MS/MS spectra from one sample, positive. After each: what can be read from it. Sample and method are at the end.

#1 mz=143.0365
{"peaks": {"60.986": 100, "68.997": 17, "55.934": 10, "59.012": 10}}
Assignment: Tentative composition C6H8ClN2+. This scan alone may not settle the call. Some main peaks are unassigned, so the spectrum may be mixed. It comes off at 4.2 min.

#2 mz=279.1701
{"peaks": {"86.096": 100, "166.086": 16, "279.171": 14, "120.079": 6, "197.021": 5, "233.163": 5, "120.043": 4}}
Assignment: Tentatively H-Leu-Phe-OH, CC(C)CC(N)C(=O)NC(Cc1ccccc1)C(=O)O or a related isomer (C15H22N2O3, [M+H]+). It comes off at 4.2 min.
Structure candidates for C15H22N2O3 [M+H]+, most likely first: H-Leu-Phe-OH, CC(C)CC(N)C(=O)NC(Cc1ccccc1)C(=O)O (0.52); H-Ile-Phe, CCC(C)C(N)C(=O)NC(Cc1ccccc1)C(=O)O (0.06); not listed (0.42)
Fragment ions: m/z 86.096 C5H12N+; m/z 166.086 C9H12NO2+; m/z 233.163 C14H21N2O+; m/z 279.171 precursor

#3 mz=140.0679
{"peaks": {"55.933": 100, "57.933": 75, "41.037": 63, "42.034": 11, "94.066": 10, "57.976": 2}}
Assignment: Tentative composition C5H11NNaO2+. This scan alone may not settle the call. Some main peaks are unassigned, so the spectrum may be mixed. It comes off at 4.2 min.

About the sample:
Species: Aspergillus section Flavi
Acquired on: Agilent Quadrupole Time-of-Flight LC/MS
Study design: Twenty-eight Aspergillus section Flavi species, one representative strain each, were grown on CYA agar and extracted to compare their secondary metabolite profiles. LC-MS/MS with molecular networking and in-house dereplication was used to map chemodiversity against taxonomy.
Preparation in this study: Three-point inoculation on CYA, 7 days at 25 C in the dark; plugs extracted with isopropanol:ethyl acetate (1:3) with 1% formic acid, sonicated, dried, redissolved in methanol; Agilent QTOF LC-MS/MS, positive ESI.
Sample metadata: extract: isopropanol:ethyl acetate (1:3) with 1% formic acid; medium: Czapek yeast agar (CYA); time: 7 days; material: agar culture plugs
Project: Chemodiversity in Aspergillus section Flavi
